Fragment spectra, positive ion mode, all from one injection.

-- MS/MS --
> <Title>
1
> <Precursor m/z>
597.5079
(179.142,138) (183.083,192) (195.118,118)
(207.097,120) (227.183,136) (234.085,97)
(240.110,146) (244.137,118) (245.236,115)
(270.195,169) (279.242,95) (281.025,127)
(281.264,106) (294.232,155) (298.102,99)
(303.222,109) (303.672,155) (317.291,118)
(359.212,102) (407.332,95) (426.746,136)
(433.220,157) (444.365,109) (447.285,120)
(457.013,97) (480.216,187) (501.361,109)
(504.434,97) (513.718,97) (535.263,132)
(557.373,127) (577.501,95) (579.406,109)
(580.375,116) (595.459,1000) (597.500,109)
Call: Best ion formula, uncertain: C36H69O6+. A better scan would help confirm this. Some main peaks are unassigned, so the spectrum may be mixed. Retention time: 8.8 min.

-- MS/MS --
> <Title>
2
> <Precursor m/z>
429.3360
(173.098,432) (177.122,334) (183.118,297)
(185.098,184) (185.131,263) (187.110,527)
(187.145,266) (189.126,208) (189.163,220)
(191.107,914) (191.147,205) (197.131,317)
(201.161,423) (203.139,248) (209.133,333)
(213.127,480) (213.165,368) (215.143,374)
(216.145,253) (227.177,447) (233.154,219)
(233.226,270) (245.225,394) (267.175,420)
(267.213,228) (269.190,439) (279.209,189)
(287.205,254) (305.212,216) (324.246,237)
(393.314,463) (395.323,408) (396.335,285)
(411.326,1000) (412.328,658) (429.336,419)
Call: Composition C28H45O3+; not identified further. Retention time: 8.9 min.

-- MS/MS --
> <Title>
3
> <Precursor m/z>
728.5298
(175.104,63) (184.074,93) (207.176,68)
(211.157,76) (221.194,65) (247.040,64)
(247.208,125) (254.245,69) (259.206,314)[C18H27O+]
(264.231,192)[C17H30NO+] (272.257,231) (276.231,1000)[C18H30NO+]
(277.181,81) (277.237,162) (278.239,72)
(285.190,65) (289.177,65) (291.089,63)
(294.243,327)[C18H32NO2+] (295.250,84) (335.254,84)
(336.293,193) (350.169,63) (363.150,75)
(364.316,318) (374.336,74) (390.101,72)
(518.282,63) (530.456,218)[C34H60NO3+ (loss of C6H14O7)] (532.467,137)
(548.474,192) (549.482,198) (571.474,88)[C37H63O4+ (loss of C3H11NO6)]
(589.444,68) (693.487,89) (725.519,138)
Call: A weak lead: HexCer 34:3;O4, C40H73NO10, [M+H]+. Retention time: 8.6 min.

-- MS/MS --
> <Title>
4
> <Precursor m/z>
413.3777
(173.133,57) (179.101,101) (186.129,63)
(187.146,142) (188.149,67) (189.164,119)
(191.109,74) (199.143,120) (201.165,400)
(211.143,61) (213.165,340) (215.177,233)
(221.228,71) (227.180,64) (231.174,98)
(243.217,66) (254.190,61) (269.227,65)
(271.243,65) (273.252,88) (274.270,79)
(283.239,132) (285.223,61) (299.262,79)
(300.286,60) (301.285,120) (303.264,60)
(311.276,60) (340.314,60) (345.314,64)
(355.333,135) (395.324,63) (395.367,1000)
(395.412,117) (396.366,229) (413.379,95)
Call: Composition C29H49O+; not identified further. Retention time: 8.7 min.

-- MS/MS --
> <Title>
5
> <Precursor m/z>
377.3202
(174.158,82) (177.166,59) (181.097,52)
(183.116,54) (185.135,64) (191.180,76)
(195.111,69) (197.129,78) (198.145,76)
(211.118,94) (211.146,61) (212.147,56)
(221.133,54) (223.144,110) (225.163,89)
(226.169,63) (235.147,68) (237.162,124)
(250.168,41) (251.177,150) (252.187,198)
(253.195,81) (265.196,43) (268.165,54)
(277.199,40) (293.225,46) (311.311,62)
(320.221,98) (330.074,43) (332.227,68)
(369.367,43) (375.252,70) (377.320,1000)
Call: Best ion formula, uncertain: C28H41+. Retention time: 8.9 min.

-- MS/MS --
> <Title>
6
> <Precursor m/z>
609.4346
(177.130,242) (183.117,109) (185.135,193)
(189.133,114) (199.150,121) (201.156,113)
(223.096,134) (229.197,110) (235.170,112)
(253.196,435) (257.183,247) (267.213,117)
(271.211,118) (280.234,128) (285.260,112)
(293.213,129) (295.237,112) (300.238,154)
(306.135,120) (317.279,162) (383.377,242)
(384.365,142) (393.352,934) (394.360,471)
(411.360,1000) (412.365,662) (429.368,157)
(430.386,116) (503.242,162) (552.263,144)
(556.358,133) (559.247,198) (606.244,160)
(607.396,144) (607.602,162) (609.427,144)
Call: Best ion formula, uncertain: C35H61O8+. Some main peaks are unassigned, so the spectrum may be mixed. Retention time: 8.8 min.

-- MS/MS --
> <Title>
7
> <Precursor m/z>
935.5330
(193.122,26)[C12H17O2+] (237.224,28) (277.192,30)
(358.107,27) (381.262,30) (392.071,30)[C16H17NaO10+•]
(401.290,27)[C22H41O6+] (430.379,31) (438.329,26)
(446.209,25)[C28H30O5+•] (449.199,27) (465.275,26)
(487.366,25) (498.234,29) (505.265,25)[C24H41O11+]
(557.333,27)[C29H49O10+] (564.456,33)[C38H60O3+•] (633.366,25)[C28H57O15+]
(638.487,31) (651.568,37) (652.495,26)
(663.568,29) (664.581,29) (693.596,33)
(749.939,32) (753.982,34) (777.445,34)
(821.555,27) (858.678,25) (877.525,27)[C46H78NaO14+ (loss of C2H2O2)]
(890.749,26) (909.547,30) (932.712,29)
(933.630,57) (933.784,33) (935.531,1000)[C48H80NaO16+ (precursor)]
Call: Best ion formula, uncertain: C48H80NaO16+. This ion alone may not settle the call. Retention time: 8.7 min.

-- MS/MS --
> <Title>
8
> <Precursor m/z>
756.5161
(172.111,27) (184.071,207) (184.114,31)
(184.139,33) (233.115,29) (253.145,27)
(261.220,63)[C18H29O+] (304.278,35) (313.276,43)
(317.247,159)[C21H33O2+] (335.261,43) (337.274,88)[C21H37O3+]
(338.342,32) (353.242,27) (361.267,28)
(409.752,29) (425.303,27) (461.287,27)
(486.591,33) (499.367,38) (523.490,35)
(533.373,36) (563.493,30) (575.498,43)
(597.487,1000) (598.492,384) (599.493,102)
(600.487,45) (603.519,27) (624.313,32)
(659.302,29) (711.946,76) (713.970,55)
(738.489,31) (753.504,32) (754.550,36)
Call: Best ion formula, uncertain: C41H75NO9P+. Retention time: 8.6 min.

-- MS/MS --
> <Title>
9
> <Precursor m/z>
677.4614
(191.111,22) (201.125,28)[C12H18NaO+] (217.145,23)
(221.154,25)[C14H21O2+] (229.062,22) (239.083,24)
(242.212,23) (251.124,22) (256.175,25)
(315.281,28) (323.297,27) (332.187,26)
(337.094,24) (347.317,28) (357.207,30)[C22H29O4+]
(365.308,32) (366.303,26) (378.315,25)
(387.297,27) (423.255,24) (443.233,23)
(448.404,26) (491.370,28)[C28H52NaO5+ (loss of C9H14O4)] (498.340,24)
(513.389,26)[C31H54NaO4+ (loss of C6H12O5)] (524.477,39) (536.415,27)
(618.427,23) (645.432,409)[C36H62NaO8+ (loss of CH4O)] (646.437,159)
(647.440,72) (657.362,27) (659.290,39)
(674.427,44) (675.454,59) (677.458,1000)
Call: Best ion formula, uncertain: C37H66NaO9+. A better scan would help confirm this. Retention time: 8.8 min.

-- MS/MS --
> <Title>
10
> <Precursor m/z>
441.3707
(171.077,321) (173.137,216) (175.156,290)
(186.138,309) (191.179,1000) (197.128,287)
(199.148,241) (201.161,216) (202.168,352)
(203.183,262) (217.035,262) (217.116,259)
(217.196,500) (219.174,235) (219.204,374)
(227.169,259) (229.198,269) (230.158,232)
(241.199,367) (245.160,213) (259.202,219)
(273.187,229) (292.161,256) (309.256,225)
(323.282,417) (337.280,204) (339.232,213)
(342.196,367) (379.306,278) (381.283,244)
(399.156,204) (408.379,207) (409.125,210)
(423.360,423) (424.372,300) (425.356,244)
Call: Best ion formula, uncertain: C30H49O2+. Some main peaks are unassigned, so the spectrum may be mixed. Retention time: 8.9 min.

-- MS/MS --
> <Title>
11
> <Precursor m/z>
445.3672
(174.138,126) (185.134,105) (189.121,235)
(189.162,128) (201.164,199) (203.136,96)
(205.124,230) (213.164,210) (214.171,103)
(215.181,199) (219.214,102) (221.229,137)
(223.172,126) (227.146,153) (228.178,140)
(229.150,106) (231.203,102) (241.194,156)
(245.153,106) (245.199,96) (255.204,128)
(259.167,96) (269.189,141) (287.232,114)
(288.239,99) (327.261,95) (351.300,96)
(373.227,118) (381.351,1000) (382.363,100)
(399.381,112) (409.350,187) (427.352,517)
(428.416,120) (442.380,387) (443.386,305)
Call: Composition C29H49O3+; not identified further. Retention time: 9.0 min.

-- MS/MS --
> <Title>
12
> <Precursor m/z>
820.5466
(184.072,908) (185.078,160) (209.042,70)[C8H10NaO5+]
(246.159,95) (249.187,101) (276.101,99)[C18H14NO2+]
(277.214,77)[C16H30NaO2+] (297.242,67)[C18H33O3+] (309.205,72)[C18H29O4+]
(317.168,80) (336.147,67) (337.278,99)
(350.261,81) (372.114,96) (392.331,73)[C28H42N+]
(449.308,77) (465.972,95) (469.219,78)
(471.271,83) (476.241,88)[C22H39NO8P+] (485.221,83)
(559.242,77) (597.481,76) (615.405,76)
(629.534,81) (637.477,1000) (638.478,316)
(742.448,91) (745.353,72) (751.403,67)
(758.480,75) (761.473,672)[C41H71NaO9P+ (loss of C3H9N)] (762.475,360)
(763.463,171) (816.533,99) (818.536,68)
Call: Best ion formula, uncertain: C44H80NNaO9P+. Retention time: 8.7 min.

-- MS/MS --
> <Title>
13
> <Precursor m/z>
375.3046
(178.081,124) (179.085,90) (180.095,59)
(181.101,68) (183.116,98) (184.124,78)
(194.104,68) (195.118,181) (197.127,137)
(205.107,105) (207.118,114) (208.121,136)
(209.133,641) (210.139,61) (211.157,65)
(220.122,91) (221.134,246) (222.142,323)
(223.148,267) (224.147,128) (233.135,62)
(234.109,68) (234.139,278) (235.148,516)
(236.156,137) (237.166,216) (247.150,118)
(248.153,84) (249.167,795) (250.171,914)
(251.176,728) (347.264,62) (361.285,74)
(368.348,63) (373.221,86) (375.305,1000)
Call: Best ion formula, uncertain: C28H39+. A better scan would help confirm this. Retention time: 8.7 min.

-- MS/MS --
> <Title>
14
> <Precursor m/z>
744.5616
(184.072,125) (195.007,94) (203.174,204)
(219.207,80) (245.228,130) (254.256,78)
(257.229,238) (260.233,105) (269.067,73)[C12H13O7+]
(272.258,1000)[C16H34NO2+] (273.260,188) (274.255,287)
(275.239,223) (280.263,260)[C18H34NO+] (287.273,65)[C21H35+]
(292.264,732)[C19H34NO+] (293.265,114) (310.277,170)
(311.275,83) (336.292,113) (364.321,130)[C23H42NO2+]
(407.087,66) (516.478,106)[C34H62NO2+] (523.119,65)
(525.972,73) (528.490,94) (546.484,466)
(547.493,88)[C32H67O6+ (loss of C9H11NO4)] (564.498,373)[C35H66NO4+ (loss of C6H12O6)] (565.501,121)
(575.496,240) (603.527,192) (625.561,66)
(645.318,80) (740.496,183) (741.484,162)
Call: Best ion formula, uncertain: C41H78NO10+. A better scan would help confirm this. Retention time: 8.7 min.

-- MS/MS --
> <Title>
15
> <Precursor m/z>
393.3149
(180.095,74) (181.104,47) (182.107,86)
(183.118,116)[C14H15+] (192.089,62) (193.101,55)[C15H13+]
(194.107,97) (195.117,276)[C15H15+ (loss of C13H26O)] (197.132,106)[C15H17+ (loss of C13H24O)]
(199.147,56) (207.120,332) (208.127,280)
(209.133,435)[C16H17+ (loss of C12H24O)] (210.135,91) (211.147,125)[C16H19+ (loss of C12H22O)]
(219.114,56) (220.130,51) (221.132,164)[C17H17+ (loss of C11H24O)]
(222.138,205) (223.148,380)[C17H19+ (loss of C11H22O)] (224.154,95)
(233.133,83) (234.139,248) (235.147,638)[C18H19+ (loss of C10H22O)]
(236.155,135) (237.160,57) (238.169,46)
(248.158,45) (249.164,1000)[C19H21+ (loss of C9H20O)] (250.171,749)[C19H22+•]
(251.177,634) (252.185,105) (267.173,100)[C19H23O+ (loss of C9H18)]
(361.290,44)[C27H37+ (loss of CH4O)] (375.303,364)[C28H39+ (loss of H2O)] (376.309,186)
Call: Best ion formula, uncertain: C28H41O+. Retention time: 8.7 min.

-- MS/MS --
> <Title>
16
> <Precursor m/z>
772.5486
(184.074,1000)[C5H15NO4P+] (185.075,40) (185.093,29)
(259.109,33) (263.243,31) (279.235,39)
(298.265,34) (313.263,30) (352.153,27)
(353.156,36) (362.079,28) (376.311,35)
(377.233,30) (384.100,27) (386.265,32)
(417.240,33) (446.291,29) (449.180,32)
(462.360,27) (496.174,34) (519.318,31)
(577.512,38) (595.310,36) (597.483,122)[C32H70O7P+ (loss of C10H9NO2)]
(598.485,38) (610.461,37) (613.496,30)
(615.377,34) (624.282,29) (625.367,43)
(629.544,28) (681.979,27) (754.539,139)[C42H77NO8P+ (loss of H2O)]
(755.534,51) (770.517,52) (772.559,57)
Call: Probably PC 34:3;O, C42H78NO9P, as [M+H]+. Retention time: 8.7 min.

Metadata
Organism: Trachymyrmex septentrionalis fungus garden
Mass spectrometer: maXis
Run details: method: C18 reversed phase, ESI, maXis Q-TOF; extract: dichloromethane/methanol; material: fungus garden
Title: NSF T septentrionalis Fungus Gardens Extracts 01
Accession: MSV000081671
